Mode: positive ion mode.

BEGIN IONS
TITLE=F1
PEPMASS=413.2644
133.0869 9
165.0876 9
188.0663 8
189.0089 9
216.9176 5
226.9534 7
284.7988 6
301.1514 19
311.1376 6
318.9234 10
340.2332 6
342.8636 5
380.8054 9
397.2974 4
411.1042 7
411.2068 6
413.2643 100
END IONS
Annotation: Ion formula C24H38NaO4+; adduct and structure open. This scan alone may not settle the call. It comes off at 11.5 min.

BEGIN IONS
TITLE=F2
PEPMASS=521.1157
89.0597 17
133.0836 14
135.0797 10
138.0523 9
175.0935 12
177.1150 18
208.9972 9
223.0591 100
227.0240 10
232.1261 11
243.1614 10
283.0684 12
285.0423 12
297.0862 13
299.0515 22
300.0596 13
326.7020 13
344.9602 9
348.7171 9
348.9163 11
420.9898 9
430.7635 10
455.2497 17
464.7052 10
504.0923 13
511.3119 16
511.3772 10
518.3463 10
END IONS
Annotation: Likely siloxane background ion. This scan alone may not settle the call. (p = 0.92). It comes off at 11.6 min.

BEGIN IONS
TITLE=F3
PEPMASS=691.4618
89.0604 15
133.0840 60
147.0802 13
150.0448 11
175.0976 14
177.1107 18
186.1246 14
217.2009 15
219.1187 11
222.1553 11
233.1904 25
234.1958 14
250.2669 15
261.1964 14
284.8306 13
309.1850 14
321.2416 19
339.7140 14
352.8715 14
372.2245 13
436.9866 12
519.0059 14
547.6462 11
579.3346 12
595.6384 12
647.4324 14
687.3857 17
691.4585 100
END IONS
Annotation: C36H67O12+; most likely C36H66O12 as [M+H]+. No structure assigned. It comes off at 11.7 min.

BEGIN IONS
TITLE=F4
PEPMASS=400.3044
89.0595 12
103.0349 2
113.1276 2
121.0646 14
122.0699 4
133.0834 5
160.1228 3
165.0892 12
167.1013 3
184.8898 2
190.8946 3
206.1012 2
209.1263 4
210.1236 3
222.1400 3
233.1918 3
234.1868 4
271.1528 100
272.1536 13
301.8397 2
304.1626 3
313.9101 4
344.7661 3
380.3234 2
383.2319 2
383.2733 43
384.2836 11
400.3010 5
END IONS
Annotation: Tentative composition C22H42NO5+. This scan alone may not settle the call. (p = 0.86). It comes off at 11.8 min.
Peak assignments: m/z 121.0646 C8H9O+ | m/z 271.1528 C14H23O5+ | m/z 400.3010 C22H42NO5+ (precursor)

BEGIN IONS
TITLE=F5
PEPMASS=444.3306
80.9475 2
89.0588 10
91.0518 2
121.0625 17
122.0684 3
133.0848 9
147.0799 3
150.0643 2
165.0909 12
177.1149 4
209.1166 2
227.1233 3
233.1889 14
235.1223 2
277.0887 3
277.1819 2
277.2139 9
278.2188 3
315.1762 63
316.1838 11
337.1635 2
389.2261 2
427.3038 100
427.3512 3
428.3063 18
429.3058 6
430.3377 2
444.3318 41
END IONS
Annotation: [M+NH4]+ of C24H42O6, probably CC(C)(C)CC(C)(C)c1ccc(OCCOCCOCCOCCOCCO)cc1. Class: Benzene and substituted derivatives. This scan alone may not settle the call. (p = 0.72). It comes off at 11.5 min.
Peak assignments: m/z 165.0909 C10H13O2+ | m/z 233.1889 C16H25O+ | m/z 427.3038 C24H43O6+ (loss of NH3) | m/z 444.3318 C24H46NO6+ (precursor)
Candidates for C24H42O6 [M+NH4]+, with the chance of each: CC(C)(C)CC(C)(C)c1ccc(OCCOCCOCCOCCOCCO)cc1: 0.72 | not listed: 0.28

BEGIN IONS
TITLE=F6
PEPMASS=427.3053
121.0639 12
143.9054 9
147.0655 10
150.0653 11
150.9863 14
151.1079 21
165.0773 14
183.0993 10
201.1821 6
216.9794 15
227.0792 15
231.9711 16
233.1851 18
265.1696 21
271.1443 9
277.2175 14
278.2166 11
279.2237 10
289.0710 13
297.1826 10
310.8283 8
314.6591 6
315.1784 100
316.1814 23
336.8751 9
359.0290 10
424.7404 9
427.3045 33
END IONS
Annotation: Tentative composition C24H43O6+. This scan alone may not settle the call. Some main peaks are unassigned, so the spectrum may be mixed. It comes off at 11.8 min.

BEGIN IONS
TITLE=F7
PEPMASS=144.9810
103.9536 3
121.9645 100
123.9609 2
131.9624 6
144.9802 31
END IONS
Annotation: Likely inorganic or metal-containing ion. (p = 0.80). It comes off at 11.7 min.

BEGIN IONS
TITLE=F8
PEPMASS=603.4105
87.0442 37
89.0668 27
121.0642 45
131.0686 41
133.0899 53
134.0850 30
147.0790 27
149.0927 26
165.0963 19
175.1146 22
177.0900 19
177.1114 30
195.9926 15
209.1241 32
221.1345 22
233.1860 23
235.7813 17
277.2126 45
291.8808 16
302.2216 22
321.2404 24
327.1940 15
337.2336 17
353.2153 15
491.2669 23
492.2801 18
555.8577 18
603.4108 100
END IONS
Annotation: Tentative composition C32H59O10+. This scan alone may not settle the call. Some main peaks are unassigned, so the spectrum may be mixed. It comes off at 11.6 min.

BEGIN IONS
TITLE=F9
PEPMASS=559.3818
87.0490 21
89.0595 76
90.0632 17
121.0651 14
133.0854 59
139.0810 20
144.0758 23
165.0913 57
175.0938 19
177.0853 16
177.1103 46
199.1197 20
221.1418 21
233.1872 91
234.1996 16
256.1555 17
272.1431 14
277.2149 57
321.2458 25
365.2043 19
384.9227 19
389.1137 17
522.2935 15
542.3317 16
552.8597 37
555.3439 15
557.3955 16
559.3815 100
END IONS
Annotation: Tentative composition C30H55O9+. Some main peaks are unassigned, so the spectrum may be mixed. It comes off at 11.6 min.

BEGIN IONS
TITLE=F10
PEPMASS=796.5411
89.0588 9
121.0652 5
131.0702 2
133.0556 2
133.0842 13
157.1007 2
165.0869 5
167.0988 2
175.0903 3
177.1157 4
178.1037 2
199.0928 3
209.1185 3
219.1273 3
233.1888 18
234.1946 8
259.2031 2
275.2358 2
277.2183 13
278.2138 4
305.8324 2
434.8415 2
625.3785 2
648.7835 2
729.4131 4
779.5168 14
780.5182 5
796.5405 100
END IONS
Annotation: Ion formula C40H78NO14+; adduct and structure open. This scan alone may not settle the call. It comes off at 11.5 min.

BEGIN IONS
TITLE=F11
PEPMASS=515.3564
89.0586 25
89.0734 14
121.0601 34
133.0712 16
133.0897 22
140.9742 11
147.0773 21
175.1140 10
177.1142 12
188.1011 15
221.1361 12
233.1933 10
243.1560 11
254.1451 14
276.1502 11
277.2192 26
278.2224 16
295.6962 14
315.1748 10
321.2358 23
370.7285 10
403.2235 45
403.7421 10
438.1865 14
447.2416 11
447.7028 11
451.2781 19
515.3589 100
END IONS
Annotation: Tentative composition C28H51O8+. This scan alone may not settle the call. Some main peaks are unassigned, so the spectrum may be mixed. It comes off at 11.8 min.

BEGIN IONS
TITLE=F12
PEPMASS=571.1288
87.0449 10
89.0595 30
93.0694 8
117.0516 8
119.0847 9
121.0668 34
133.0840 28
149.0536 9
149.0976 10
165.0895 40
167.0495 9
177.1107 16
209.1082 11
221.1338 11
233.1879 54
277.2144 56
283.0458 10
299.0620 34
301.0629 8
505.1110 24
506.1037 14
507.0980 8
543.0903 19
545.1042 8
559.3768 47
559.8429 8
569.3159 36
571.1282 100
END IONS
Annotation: Low-mass fragments fit 119.0847 C9H11+, 93.0694 C7H9+, 89.0595 C4H9O2+. Possible markers: 89.0595 (polyethylene glycol unit). It comes off at 11.9 min.

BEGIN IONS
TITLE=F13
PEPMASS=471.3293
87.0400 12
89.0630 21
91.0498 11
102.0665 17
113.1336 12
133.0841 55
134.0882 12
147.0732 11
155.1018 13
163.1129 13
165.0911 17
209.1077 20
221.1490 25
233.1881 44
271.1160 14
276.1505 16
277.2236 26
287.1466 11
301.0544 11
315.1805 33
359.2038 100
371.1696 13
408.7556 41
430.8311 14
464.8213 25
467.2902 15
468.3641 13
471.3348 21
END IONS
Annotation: Tentative composition C26H47O7+. Some main peaks are unassigned, so the spectrum may be mixed. It comes off at 11.6 min.

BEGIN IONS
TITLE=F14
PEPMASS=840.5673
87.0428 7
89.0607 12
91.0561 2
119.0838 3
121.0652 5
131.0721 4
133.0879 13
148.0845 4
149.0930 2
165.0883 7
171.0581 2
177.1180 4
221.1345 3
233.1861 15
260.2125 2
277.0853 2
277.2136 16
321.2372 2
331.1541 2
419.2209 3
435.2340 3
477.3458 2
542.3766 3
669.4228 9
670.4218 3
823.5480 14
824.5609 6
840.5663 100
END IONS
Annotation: Tentative composition C42H82NO15+. This scan alone may not settle the call. It comes off at 11.6 min.

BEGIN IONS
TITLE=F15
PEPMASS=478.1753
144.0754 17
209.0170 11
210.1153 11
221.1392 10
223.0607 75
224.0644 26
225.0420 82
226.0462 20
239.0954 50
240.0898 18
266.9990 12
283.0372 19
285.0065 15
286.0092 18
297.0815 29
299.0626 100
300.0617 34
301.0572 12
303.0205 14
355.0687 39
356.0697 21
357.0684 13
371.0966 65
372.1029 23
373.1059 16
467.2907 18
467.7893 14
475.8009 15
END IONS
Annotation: Likely siloxane background ion. This scan alone may not settle the call. (p = 0.92). It comes off at 11.5 min.

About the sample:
Organism or sample type: Citrus sinensis
MS platform: maXis 4G
Sample metadata: extract: ethanol (100%); material: leaf
Title: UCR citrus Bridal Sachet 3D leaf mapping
Keywords: citrus, orange, HLB, greening, leaf
